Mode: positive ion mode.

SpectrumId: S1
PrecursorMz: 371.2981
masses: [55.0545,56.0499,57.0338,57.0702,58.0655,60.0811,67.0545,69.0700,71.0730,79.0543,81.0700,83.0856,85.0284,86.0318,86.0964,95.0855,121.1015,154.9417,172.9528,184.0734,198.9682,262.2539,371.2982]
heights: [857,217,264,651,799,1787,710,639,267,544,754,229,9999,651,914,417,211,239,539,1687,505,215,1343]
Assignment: Ion formula C21H40NO4+; adduct and structure open. What was isolated is the M+1 isotope of that ion. Estimated probability 0.97. Retention time: 12.5 min.

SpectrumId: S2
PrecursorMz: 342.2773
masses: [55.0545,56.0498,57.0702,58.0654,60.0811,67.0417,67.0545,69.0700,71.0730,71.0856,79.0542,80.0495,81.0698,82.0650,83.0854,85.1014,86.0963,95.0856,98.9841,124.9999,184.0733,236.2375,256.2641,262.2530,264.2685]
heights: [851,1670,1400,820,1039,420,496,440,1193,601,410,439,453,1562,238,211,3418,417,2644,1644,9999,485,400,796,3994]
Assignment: Small ions: 86.0963 C5H12N+, 82.0650 C5H8N+, 71.0856 C5H11+, 60.0811 C3H10N+, 58.0654 C3H8N+, 57.0702 C4H9+, 56.0498 C3H6N+, 55.0545 C4H7+. Retention time: 12.4 min.

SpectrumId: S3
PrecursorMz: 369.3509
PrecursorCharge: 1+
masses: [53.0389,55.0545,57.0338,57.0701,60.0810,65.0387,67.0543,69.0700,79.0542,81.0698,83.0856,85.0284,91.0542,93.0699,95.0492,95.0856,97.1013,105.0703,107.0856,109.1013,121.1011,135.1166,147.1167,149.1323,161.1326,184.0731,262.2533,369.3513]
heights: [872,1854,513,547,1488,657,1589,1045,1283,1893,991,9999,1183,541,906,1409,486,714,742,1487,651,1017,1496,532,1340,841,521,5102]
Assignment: Ion formula C27H45+; adduct and structure open. Likely class: Steroids and steroid derivatives. Estimated probability 1.00. Retention time: 12.4 min.
Candidates, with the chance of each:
Cholesterol, CC(C)CCCC(C)C1CCC2C3CC=C4CC(O)CCC4(C)C3CCC12C as [M+H-H2O]+: 4%
5-beta-cholestan-3-beta,6-beta-diol, CC(C)CCCC(C)C1CCC2C3CC(O)C4CC(O)CCC4(C)C3CCC12C as [M+H-2H2O]+: 4%
5alpha-Hydroxycholesterol, CC(C)CCCC(C)C1CCC2C3CCC4(O)CC(O)CCC4(C)C3CCC12C as [M+H-2H2O]+: 4%
something else: 88%

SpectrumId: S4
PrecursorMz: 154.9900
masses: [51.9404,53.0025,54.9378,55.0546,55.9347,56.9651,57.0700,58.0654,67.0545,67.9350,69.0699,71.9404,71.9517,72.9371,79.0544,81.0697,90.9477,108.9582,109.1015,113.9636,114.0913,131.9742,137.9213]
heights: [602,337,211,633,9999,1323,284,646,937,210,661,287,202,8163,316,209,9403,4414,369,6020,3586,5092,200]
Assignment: Reads as inorganic or metal-containing ion. Estimated probability 0.80. Retention time: 12.4 min.

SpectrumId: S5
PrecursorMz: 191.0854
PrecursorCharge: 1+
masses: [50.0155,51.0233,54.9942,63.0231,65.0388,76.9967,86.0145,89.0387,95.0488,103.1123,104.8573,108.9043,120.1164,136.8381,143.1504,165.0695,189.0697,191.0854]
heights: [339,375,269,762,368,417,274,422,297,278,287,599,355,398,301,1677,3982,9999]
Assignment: Best ion formula, uncertain: C15H11+. Retention time: 12.5 min.

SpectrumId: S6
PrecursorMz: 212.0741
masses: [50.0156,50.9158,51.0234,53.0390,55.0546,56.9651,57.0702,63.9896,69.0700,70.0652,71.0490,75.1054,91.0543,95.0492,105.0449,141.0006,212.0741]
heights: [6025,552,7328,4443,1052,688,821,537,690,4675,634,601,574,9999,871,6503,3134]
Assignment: Best ion formula, uncertain: C10H14NO2S+. Estimated probability 0.54. Retention time: 12.5 min.
Candidates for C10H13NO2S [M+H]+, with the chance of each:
1-(benzenesulfonyl)pyrrolidine, O=S(=O)(c1ccccc1)N1CCCC1: 44%
something else: 56%

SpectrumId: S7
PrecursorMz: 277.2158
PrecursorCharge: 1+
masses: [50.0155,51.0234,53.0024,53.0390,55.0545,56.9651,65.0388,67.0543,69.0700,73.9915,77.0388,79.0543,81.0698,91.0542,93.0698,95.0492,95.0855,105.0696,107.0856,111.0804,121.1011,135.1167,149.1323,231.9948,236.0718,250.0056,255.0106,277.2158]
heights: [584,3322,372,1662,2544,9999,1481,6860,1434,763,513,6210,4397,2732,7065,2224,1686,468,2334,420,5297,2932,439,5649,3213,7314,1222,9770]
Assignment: Ion formula C18H29O2+; adduct and structure open. Estimated probability 0.99. Retention time: 12.4 min.

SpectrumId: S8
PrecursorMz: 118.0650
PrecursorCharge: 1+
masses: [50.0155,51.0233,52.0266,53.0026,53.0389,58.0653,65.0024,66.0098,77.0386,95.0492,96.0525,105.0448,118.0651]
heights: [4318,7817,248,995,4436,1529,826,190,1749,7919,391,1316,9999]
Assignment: Ion formula C8H8N+; adduct and structure open. Estimated probability 0.99. Retention time: 12.4 min.

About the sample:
Organism or sample type: Homo sapiens
Instrument: Q Exactive
Study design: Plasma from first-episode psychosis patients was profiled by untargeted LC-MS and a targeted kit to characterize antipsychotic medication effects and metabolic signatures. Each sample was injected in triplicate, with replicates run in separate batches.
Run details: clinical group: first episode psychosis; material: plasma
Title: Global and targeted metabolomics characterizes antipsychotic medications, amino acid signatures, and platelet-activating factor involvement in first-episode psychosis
